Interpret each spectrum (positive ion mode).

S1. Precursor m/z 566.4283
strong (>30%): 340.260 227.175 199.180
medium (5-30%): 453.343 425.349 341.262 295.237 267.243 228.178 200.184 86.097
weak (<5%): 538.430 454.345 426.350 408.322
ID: Tentatively Viscumamide, CCC(C)C1NC(=O)C(CC(C)C)NC(=O)C(C(C)CC)NC(=O)C(CC(C)C)NC(=O)C(CC(C)C)NC1=O or a related isomer (C30H55N5O5, [M+H]+). Class: Carboxylic acids and derivatives. Elutes at 413 s.
Possible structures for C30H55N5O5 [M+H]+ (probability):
CC(C)CC1NC(=O)C(CC(C)C)NC(=O)C(CC(C)C)NC(=O)C(CC(C)C)NC(=O)C(CC(C)C)NC1=O: 19%
Viscumamide, CCC(C)C1NC(=O)C(CC(C)C)NC(=O)C(C(C)CC)NC(=O)C(CC(C)C)NC(=O)C(CC(C)C)NC1=O: 13%
Clavatustide C, CCC(C)C1NC(=O)C(CC(C)C)NC(=O)C(CC(C)C)NC(=O)C(CC(C)C)NC(=O)C(C(C)CC)NC1=O: 7%
Cyclo-(L-Ile-Leu-Leu-Leu-Leu), CCC(C)C1NC(=O)C(CC(C)C)NC(=O)C(CC(C)C)NC(=O)C(CC(C)C)NC(=O)C(CC(C)C)NC1=O: 7%
something else: 54%
Fragment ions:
453.343 C24H45N4O4+ loss of C6H11NO
425.349 C23H45N4O3+ loss of C7H11NO2
340.260 C18H34N3O3+
295.237 C17H31N2O2+
267.243 C16H31N2O+
227.175 C12H23N2O2+
199.180 C11H23N2O+
86.097 C5H12N+

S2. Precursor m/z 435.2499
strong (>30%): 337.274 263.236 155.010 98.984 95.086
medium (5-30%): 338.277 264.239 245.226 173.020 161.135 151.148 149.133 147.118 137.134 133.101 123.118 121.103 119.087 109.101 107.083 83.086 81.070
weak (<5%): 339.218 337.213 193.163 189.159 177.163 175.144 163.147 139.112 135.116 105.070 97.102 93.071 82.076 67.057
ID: A weak lead: LPA 18:2, C21H39O7P, [M+H]+. Elutes at 416 s.
Fragment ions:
337.274 C21H37O3+ loss of H3PO4
263.236 C18H31O+ loss of C3H9O6P
245.226 C18H29+ loss of C3H11O7P
173.020 C3H10O6P+
155.010 C3H8O5P+
151.148 C11H19+
147.118 C11H15+
135.116 C10H15+
133.101 C10H13+
123.118 C9H15+
109.101 C8H13+
105.070 C8H9+
98.984 H4O4P+
97.102 C7H13+
95.086 C7H11+
83.086 C6H11+
81.070 C6H9+

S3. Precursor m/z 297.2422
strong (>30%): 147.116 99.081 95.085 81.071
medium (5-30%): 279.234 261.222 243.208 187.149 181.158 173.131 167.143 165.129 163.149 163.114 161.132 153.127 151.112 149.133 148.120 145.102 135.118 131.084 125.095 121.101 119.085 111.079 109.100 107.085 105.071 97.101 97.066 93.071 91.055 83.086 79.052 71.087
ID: A weak lead: FA 18:2;O, C18H32O3, [M+H]+. This scan alone may not settle the call. Elutes at 434 s.
Fragment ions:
261.222 C18H29O+ loss of 2 H2O
181.158 C12H21O+ loss of C6H12O2
167.143 C11H19O+ loss of C7H14O2
161.132 C12H17+ loss of C6H16O3
153.127 C10H17O+ loss of C8H16O2
151.112 C10H15O+ loss of C8H18O2
149.133 C11H17+ loss of C7H16O3
147.116 C11H15+ loss of C7H18O3
135.118 C10H15+ loss of C8H18O3
125.095 C8H13O+ loss of C10H20O2
121.101 C9H13+ loss of C9H20O3
119.085 C9H11+ loss of C9H22O3
107.085 C8H11+ loss of C10H22O3
105.071 C8H9+ loss of C10H24O3
99.081 C6H11O+ loss of C12H22O2
97.101 C7H13+
95.085 C7H11+
93.071 C7H9+
83.086 C6H11+
81.071 C6H9+

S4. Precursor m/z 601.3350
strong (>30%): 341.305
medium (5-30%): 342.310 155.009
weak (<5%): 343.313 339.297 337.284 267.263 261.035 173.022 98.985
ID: A weak lead: LPI 18:0, C27H53O12P, [M+H]+. This spectrum alone may not be enough to confirm it. Elutes at 437 s.
Fragment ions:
341.305 C21H41O3+

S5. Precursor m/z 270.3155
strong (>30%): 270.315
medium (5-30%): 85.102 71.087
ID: The ion is C18H40N+. Class: Organonitrogen compounds. Elutes at 449 s.
Fragment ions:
270.315 C18H40N+ (precursor)
85.102 C6H13+ loss of C12H27N

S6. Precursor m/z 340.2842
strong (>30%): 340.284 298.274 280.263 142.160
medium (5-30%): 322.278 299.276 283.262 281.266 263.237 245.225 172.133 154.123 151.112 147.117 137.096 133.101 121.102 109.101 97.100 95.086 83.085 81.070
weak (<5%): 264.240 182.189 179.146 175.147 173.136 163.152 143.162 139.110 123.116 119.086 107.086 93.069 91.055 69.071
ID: Likely formula C20H37NO3 ([M+H]+, ion C20H38NO3+). Class: Fatty Acyls. Elutes at 457 s.
Fragment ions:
340.284 C20H38NO3+ (precursor)
298.274 C18H36NO2+ loss of C2H2O
283.262 C18H35O2+ loss of C2H3NO
280.263 C18H34NO+ loss of C2H4O2
263.237 C18H31O+ loss of C2H7NO2
245.225 C18H29+ loss of C2H9NO3
172.133 C9H18NO2+ loss of C11H20O
154.123 C9H16NO+ loss of C11H22O2
151.112 C10H15O+ loss of C10H23NO2
147.117 C11H15+ loss of C9H23NO3
142.160 C9H20N+ loss of C11H18O3
137.096 C9H13O+
133.101 C10H13+
123.116 C9H15+
121.102 C9H13+
109.101 C8H13+
107.086 C8H11+
97.100 C7H13+
95.086 C7H11+
83.085 C6H11+
81.070 C6H9+

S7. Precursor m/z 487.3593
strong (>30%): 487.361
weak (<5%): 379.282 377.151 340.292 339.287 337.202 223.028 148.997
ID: Ion formula probably C25H52NaO7+. Another ion of the same compound would help confirm this. Elutes at 470 s.

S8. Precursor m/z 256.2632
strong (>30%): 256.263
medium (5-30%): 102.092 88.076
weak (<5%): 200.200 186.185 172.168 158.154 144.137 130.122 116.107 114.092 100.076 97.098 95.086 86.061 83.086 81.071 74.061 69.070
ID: [M+H]+ of C16H33NO; probably Palmitamide, CCCCCCCCCCCCCCCC(N)=O or a near isomer. Class: Fatty Acyls. Elutes at 480 s.
Possible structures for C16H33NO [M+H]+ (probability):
Palmitamide, CCCCCCCCCCCCCCCC(N)=O: 76%
something else: 24%
Fragment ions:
256.263 C16H34NO+ (precursor)
200.200 C12H26NO+ loss of C4H8
186.185 C11H24NO+ loss of C5H10
158.154 C9H20NO+ loss of C7H14
130.122 C7H16NO+ loss of C9H18
116.107 C6H14NO+ loss of C10H20
114.092 C6H12NO+ loss of C10H22
102.092 C5H12NO+ loss of C11H22
100.076 C5H10NO+ loss of C11H24
95.086 C7H11+ loss of C9H23NO
88.076 C4H10NO+ loss of C12H24
86.061 C4H8NO+ loss of C12H26
83.086 C6H11+ loss of C10H23NO
81.071 C6H9+ loss of C10H25NO
74.061 C3H8NO+ loss of C13H26
69.070 C5H9+ loss of C11H25NO

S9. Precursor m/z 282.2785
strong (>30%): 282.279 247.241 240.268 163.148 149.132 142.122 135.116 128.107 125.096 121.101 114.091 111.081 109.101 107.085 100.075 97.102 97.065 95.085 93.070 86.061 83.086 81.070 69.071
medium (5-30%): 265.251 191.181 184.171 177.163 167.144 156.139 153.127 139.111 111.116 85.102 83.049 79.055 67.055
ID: A weak lead: FA 18:1 amide, C18H35NO, [M+H]+. Elutes at 489 s.
Fragment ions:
282.279 C18H36NO+ (precursor)
247.241 C18H31+ loss of H2O + NH3
240.268 C16H34N+ loss of C2H2O
184.171 C11H22NO+ loss of C7H14
167.144 C11H19O+ loss of C7H17N
156.139 C9H18NO+ loss of C9H18
153.127 C10H17O+ loss of C8H19N
149.132 C11H17+ loss of C7H19NO
142.122 C8H16NO+ loss of C10H20
139.111 C9H15O+ loss of C9H21N
135.116 C10H15+ loss of C8H21NO
128.107 C7H14NO+ loss of C11H22
125.096 C8H13O+ loss of C10H23N
121.101 C9H13+ loss of C9H23NO
114.091 C6H12NO+ loss of C12H24
111.116 C8H15+ loss of C10H21NO
111.081 C7H11O+ loss of C11H25N
109.101 C8H13+ loss of C10H23NO
107.085 C8H11+ loss of C10H25NO
100.075 C5H10NO+ loss of C13H26
97.102 C7H13+ loss of C11H23NO
97.065 C6H9O+ loss of C12H27N
95.085 C7H11+ loss of C11H25NO
93.070 C7H9+ loss of C11H27NO
86.061 C4H8NO+ loss of C14H28
85.102 C6H13+ loss of C12H23NO
83.086 C6H11+ loss of C12H25NO
83.049 C5H7O+ loss of C13H29N
81.070 C6H9+
79.055 C6H7+

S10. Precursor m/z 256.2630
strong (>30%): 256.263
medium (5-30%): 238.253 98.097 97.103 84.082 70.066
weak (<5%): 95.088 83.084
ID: Likely formula C16H33NO ([M+H]+, ion C16H34NO+). This scan alone may not settle the call. Elutes at 532 s.
Fragment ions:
256.263 C16H34NO+ (precursor)
238.253 C16H32N+ loss of H2O
98.097 C6H12N+ loss of C10H22O
84.082 C5H10N+ loss of C11H24O

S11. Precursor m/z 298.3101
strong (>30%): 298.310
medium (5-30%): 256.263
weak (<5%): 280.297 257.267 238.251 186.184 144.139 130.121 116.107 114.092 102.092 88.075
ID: Tentatively N-ethylheptadecanamide, CCCCCCCCCCCCCCCCC(=O)NCC or a related isomer (C19H39NO, [M+H]+). Class: Fatty Acyls. Elutes at 535 s.
Fragment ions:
298.310 C19H40NO+ (precursor)
256.263 C16H34NO+ loss of C3H6
144.139 C8H18NO+ loss of C11H22
116.107 C6H14NO+ loss of C13H26
114.092 C6H12NO+ loss of C13H28
102.092 C5H12NO+ loss of C14H28
88.075 C4H10NO+

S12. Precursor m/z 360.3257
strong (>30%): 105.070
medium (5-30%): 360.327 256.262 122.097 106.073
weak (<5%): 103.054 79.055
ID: [M+H]+ of C24H41NO; probably C16 0 N-Acyl 2-phenylethylamine, CCCCCCCCCCCCCCCC(=O)NCCc1ccccc1 or a near isomer. Class: Fatty Acyls. Elutes at 545 s.
Possible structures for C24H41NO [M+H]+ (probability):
C16 0 N-Acyl 2-phenylethylamine, CCCCCCCCCCCCCCCC(=O)NCCc1ccccc1: 80%
something else: 20%
Fragment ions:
360.327 C24H42NO+ (precursor)
256.262 C16H34NO+ loss of C8H8
122.097 C8H12N+
105.070 C8H9+

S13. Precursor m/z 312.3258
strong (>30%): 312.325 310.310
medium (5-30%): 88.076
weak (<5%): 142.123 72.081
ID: The ion is C20H42NO+. Elutes at 545 s.

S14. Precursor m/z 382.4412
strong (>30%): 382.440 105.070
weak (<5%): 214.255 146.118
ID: Ion formula probably C26H56N+. This scan alone may not settle the call. Elutes at 550 s.

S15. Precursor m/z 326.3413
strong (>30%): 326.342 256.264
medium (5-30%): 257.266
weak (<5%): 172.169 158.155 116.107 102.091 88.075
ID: Likely formula C21H43NO ([M+H]+, ion C21H44NO+). Class: Fatty Acyls. Elutes at 551 s.
Possible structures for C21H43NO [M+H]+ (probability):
amylamine-C16:0, CCCCCCCCCCCCCCCC(=O)NCCCCC: 16%
N-(3-methylbutyl)hexadecanamide, CCCCCCCCCCCCCCCC(=O)NCCC(C)C: 10%
CCCCCCCCCCCCCCCC(=O)NCC(C)CC (in silico): 6%
something else: 68%
Fragment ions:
326.342 C21H44NO+ (precursor)
256.264 C16H34NO+ loss of C5H10
102.091 C5H12NO+
88.075 C4H10NO+

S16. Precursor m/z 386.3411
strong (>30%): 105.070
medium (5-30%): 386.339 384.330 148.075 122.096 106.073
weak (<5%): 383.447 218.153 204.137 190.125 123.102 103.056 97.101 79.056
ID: A weak lead: FA 18:1 amide of phenethylamine, C26H43NO, [M+H]+. This scan alone may not settle the call. Elutes at 552 s.
Fragment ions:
386.339 C26H44NO+ (precursor)
148.075 C9H10NO+
122.096 C8H12N+
105.070 C8H9+

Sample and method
Source given for the study: food metagenome
Mass spectrometer: maXis
Preparation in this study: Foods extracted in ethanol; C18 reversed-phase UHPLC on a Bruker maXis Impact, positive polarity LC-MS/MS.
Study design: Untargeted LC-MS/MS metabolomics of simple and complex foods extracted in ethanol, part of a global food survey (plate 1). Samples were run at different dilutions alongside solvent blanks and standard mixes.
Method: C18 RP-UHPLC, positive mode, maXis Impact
Extract: ethanol
Material: food
Dose: 10x dilution
Data set: FOOD Project - Plate 1
Tags: Global FoodOmics, plate_1, simple and complex
